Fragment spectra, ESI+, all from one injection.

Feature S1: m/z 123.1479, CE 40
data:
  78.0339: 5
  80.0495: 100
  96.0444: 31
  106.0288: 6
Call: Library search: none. No formula scored well. The spectrum may be mixed. Observed at 1.0 min.

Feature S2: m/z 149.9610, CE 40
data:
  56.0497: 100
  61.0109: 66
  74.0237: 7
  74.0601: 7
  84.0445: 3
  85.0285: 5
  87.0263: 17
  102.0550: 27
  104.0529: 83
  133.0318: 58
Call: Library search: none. No formula scored well. The spectrum may be mixed. Observed at 1.0 min.

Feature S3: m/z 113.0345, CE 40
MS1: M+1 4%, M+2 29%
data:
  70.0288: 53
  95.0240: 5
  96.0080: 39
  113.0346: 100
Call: Likely Uracil, O=c1cc[nH]c(=O)[nH]1 (C4H4N2O2, [M+H]+). Class: Diazines. (p = 0.81). Observed at 0.7 min.
Candidates for C4H4N2O2 [M+H]+, with the chance of each: Uracil, O=c1cc[nH]c(=O)[nH]1, p=81%; other, p=19%
Fragment ions: m/z 70.0288 C3H4NO+ loss of HNCO; m/z 95.0240 C4H3N2O+ loss of H2O; m/z 96.0080 C4H2NO2+ loss of NH3; m/z 113.0346 C4H5N2O2+ precursor

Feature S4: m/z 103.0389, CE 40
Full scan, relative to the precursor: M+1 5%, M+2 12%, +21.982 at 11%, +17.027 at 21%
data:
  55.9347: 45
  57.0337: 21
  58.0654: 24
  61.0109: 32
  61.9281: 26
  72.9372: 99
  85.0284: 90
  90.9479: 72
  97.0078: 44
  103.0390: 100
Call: Ion C4H7O3+, likely [M+H]+ of C4H6O3; structure open. Much of the strong signal is not assigned to this ion. Observed at 1.1 min.

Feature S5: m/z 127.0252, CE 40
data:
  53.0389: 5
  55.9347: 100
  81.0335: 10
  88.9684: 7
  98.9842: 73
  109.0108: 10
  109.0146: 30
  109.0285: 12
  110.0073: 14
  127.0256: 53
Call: Composition C2H8NO3S+; not identified further. The selected precursor is its M+1 isotope peak. The spectrum may be mixed. Observed at 0.8 min.

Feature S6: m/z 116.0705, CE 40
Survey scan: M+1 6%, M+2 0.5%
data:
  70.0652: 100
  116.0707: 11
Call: Likely Proline, O=C(O)C1CCCN1 (C5H9NO2, [M+H]+). A better scan would help confirm this. (p = 0.73). Observed at 0.7 min.
Candidates for C5H9NO2 [M+H]+, with the chance of each: Proline, O=C(O)C1CCCN1, p=73%; other, p=27%
Fragment ions: m/z 70.0652 C4H8N+ pyrrolinium (proline/pyrrolidine immonium); m/z 116.0707 C5H10NO2+ precursor

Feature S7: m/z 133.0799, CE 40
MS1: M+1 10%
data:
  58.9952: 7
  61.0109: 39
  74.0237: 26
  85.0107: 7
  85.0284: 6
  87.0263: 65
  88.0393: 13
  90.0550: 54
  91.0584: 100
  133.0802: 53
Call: Composition C4H10N3O2+; not identified further. The selected precursor is its M+1 isotope peak. Observed at 0.8 min.

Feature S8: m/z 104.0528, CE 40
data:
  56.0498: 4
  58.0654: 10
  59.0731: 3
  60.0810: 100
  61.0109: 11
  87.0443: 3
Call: Best ion formula, uncertain: C4H10NS+. Possibly formed in the source. (p = 0.87) The spectrum may be mixed. Observed at 0.8 min.
Fragment ions: m/z 58.0654 C3H8N+ loss of CH2S; m/z 60.0810 C3H10N+ loss of CS; m/z 61.0109 C2H5S+ loss of C2H5N

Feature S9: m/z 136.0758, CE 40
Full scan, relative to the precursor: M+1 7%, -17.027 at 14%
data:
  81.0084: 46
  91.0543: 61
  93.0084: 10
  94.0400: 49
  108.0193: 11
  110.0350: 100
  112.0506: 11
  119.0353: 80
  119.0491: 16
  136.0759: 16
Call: Composition C8H10NO+; not identified further. Observed at 1.1 min.

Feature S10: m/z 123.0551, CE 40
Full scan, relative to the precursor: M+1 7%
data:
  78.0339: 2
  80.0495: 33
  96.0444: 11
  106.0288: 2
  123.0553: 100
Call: Likely Nicotinamide, NC(=O)c1cccnc1 (C6H6N2O, [M+H]+). Class: Pyridines and derivatives. (p = 0.89). Observed at 1.0 min.
Candidates for C6H6N2O [M+H]+, with the chance of each: Nicotinamide, NC(=O)c1cccnc1, p=89%; other, p=11%
Fragment ions: m/z 78.0339 C5H4N+ loss of CH3NO; m/z 80.0495 C5H6N+ loss of HNCO; m/z 96.0444 C5H6NO+ loss of HCN; m/z 106.0288 C6H4NO+ loss of NH3; m/z 123.0553 C6H7N2O+ precursor

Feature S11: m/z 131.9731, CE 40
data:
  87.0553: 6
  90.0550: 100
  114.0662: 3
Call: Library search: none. No formula scored well. The spectrum may be mixed. Observed at 0.7 min.

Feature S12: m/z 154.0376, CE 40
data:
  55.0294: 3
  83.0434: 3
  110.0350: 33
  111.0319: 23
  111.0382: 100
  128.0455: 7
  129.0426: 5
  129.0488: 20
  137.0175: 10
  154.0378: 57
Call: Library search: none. No formula scored well. The spectrum may be mixed. Observed at 1.1 min.

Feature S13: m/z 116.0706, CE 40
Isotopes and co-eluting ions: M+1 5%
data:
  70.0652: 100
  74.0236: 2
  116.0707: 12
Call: Likely Proline, O=C(O)C1CCCN1 (C5H9NO2, [M+H]+). Class: Carboxylic acids and derivatives. (p = 0.78). Observed at 0.8 min.
Candidates for C5H9NO2 [M+H]+, with the chance of each: Proline, O=C(O)C1CCCN1, p=78%; other, p=22%
Fragment ions: m/z 70.0652 C4H8N+ pyrrolinium (proline/pyrrolidine immonium); m/z 116.0707 C5H10NO2+ precursor

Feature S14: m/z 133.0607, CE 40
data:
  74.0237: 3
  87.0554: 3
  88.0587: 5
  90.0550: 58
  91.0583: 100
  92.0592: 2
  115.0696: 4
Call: Composition C4H9N2O3+; not identified further. The spectrum may be mixed. Observed at 0.7 min.

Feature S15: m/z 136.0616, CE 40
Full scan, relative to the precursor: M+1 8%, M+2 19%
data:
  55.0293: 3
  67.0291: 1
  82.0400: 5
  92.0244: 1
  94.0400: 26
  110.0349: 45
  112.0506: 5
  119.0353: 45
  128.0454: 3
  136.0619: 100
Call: Composition C5H6N5+; not identified further. (p = 1.00). Observed at 0.7 min.
Fragment ions: m/z 55.0293 C2H3N2+ loss of C3H3N3; m/z 82.0400 C3H4N3+ loss of C2H2N2; m/z 94.0400 C4H4N3+ loss of CH2N2; m/z 119.0353 C5H3N4+ loss of NH3; m/z 136.0619 C5H6N5+ precursor

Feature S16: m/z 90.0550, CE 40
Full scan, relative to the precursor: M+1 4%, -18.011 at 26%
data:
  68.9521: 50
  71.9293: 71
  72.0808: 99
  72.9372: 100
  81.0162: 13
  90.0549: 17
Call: Best ion formula, uncertain: C3H8NO2+. Possibly formed in the source. Much of the strong signal is not assigned to this ion. Observed at 1.0 min.

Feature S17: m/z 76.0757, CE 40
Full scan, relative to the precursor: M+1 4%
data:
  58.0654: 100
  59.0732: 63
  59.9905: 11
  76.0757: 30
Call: Ion C3H10NO+, likely [M+H]+ of C3H9NO; structure open. (p = 0.81). Observed at 0.7 min.
Candidates for C3H9NO [M+H]+, with the chance of each: Trimethylamine N-oxide, C[N+](C)(C)[O-], p=43%; 1-Amino-2-propanol, CC(O)CN, p=4%; N-methylethanamine oxide, CC[NH+](C)[O-], p=3%; other, p=50%
Fragment ions: m/z 58.0654 C3H8N+ loss of H2O; m/z 76.0757 C3H10NO+ precursor

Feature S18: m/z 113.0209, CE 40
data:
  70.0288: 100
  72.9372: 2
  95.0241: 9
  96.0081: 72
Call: Best ion formula, uncertain: C3H6NaO3+. The spectrum may be mixed. Observed at 1.0 min.

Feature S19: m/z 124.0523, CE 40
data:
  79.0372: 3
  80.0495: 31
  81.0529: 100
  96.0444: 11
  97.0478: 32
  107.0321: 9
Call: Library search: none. No formula scored well. The spectrum may be mixed. Observed at 1.0 min.

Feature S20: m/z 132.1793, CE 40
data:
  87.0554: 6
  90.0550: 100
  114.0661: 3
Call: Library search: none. No formula scored well. The spectrum may be mixed. Observed at 0.7 min.

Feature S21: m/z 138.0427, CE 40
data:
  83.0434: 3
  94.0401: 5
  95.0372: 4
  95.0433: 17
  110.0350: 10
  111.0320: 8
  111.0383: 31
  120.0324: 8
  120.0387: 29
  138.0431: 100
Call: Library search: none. No formula scored well. The spectrum may be mixed. Observed at 1.0 min.

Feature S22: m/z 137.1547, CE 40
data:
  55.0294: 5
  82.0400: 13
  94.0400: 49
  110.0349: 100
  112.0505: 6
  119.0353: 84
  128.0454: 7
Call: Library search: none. No formula scored well. The spectrum may be mixed. Observed at 1.1 min.

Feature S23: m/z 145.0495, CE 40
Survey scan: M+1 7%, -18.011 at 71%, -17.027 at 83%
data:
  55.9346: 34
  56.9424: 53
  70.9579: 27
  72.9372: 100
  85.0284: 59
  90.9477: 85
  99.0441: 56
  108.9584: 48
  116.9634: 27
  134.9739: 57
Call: Composition C6H9O4+; not identified further. Much of the strong signal is not assigned to this ion. Observed at 1.0 min.

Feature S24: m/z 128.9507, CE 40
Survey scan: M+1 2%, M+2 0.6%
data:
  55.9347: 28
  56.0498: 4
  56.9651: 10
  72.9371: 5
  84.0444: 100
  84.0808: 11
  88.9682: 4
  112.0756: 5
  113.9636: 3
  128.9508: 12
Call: Reads as inorganic or metal-containing ion. A better scan would help confirm this. (p = 0.78). Observed at 1.1 min.

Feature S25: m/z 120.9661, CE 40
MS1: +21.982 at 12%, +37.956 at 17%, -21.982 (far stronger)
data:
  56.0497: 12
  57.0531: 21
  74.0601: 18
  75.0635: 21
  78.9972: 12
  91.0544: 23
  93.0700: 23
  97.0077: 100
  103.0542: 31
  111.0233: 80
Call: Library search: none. No formula scored well. Observed at 0.8 min.

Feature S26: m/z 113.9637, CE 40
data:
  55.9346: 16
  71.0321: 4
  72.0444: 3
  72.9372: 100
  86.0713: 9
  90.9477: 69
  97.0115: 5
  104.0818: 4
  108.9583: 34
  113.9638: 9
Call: Probably not a sample metabolite as such: iron adduct ion, FeC2H4NO+. (p = 0.97) The spectrum may be mixed. Observed at 1.1 min.

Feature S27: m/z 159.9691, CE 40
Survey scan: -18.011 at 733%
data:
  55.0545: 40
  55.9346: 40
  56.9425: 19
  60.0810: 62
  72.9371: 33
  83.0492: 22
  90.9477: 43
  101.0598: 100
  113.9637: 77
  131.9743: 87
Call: Probably not a sample metabolite as such: iron adduct ion, FeC3H6NO3+. (p = 0.97). Observed at 1.2 min.

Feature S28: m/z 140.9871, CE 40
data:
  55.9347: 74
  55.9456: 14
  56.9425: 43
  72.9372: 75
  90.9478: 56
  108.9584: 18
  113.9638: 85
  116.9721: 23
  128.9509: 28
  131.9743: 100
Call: Reads as inorganic or metal-containing ion. (p = 0.65). Observed at 1.1 min.

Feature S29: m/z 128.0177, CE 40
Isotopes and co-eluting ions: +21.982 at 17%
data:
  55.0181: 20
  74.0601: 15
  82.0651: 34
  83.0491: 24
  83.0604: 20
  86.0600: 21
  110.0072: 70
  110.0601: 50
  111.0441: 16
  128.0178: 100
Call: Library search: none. No formula scored well. Precursor loses H2O to 110.0072. Observed at 0.7 min.

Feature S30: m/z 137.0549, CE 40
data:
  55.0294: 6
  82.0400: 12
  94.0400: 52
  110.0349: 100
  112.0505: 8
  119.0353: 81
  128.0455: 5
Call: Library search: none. No formula scored well. The spectrum may be mixed. Observed at 1.0 min.

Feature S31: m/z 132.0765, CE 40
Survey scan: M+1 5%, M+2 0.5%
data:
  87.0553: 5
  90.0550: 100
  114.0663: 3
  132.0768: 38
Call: Likely Creatine, CN(CC(=O)O)C(=N)N (C4H9N3O2, [M+H]+). Class: Carboxylic acids and derivatives. (p = 0.86). Observed at 0.7 min.
Candidates for C4H9N3O2 [M+H]+, with the chance of each: Creatine, CN(CC(=O)O)C(=N)N, p=86%; other, p=14%
Fragment ions: m/z 87.0553 C3H7N2O+ loss of CH3NO; m/z 90.0550 C3H8NO2+ loss of CH2N2; m/z 132.0768 C4H10N3O2+ precursor

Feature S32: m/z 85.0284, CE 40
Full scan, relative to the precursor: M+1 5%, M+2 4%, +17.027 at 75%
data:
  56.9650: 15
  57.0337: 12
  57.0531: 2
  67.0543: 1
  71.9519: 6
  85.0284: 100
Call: Composition C4H5O2+; not identified further. Possibly formed in the source. Observed at 1.0 min.

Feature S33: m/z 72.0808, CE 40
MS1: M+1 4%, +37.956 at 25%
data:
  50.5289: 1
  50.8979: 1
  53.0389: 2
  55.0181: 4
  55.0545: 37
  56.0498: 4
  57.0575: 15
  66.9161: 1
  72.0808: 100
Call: Ion C4H10N+, likely [M+H]+ of C4H9N; structure open. (p = 0.90). Observed at 1.2 min.
Candidates, with the chance of each: Pyrrolidine, C1CCNC1 as [M+H]+, p=31%; 1-amino-2-methylpropan-2-ol, CC(C)(O)CN as [M+H-H2O]+, p=5%; other, p=64%
Fragment ions: m/z 55.0545 C4H7+ loss of NH3; m/z 56.0498 C3H6N+ loss of CH4; m/z 72.0808 C4H10N+ precursor

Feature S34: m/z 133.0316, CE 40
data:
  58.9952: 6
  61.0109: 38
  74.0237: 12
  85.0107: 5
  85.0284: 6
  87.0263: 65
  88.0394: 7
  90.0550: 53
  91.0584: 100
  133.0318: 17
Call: Composition C5H9O2S+; not identified further. The spectrum may be mixed. Observed at 0.8 min.

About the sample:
Sample origin: Homo sapiens
MS platform: Thermo Q Exactive HF-X Orbitrap
Treatment: beta-glucan
Method: reversed phase C18, positive mode
Material: monocytes (cultured cells)
This injection: chromatography: Reversed phase; ACQUITY UPLC BEH C18 (100 x 2.1mm,1.7um); sample source: Cultured cells
Dataset: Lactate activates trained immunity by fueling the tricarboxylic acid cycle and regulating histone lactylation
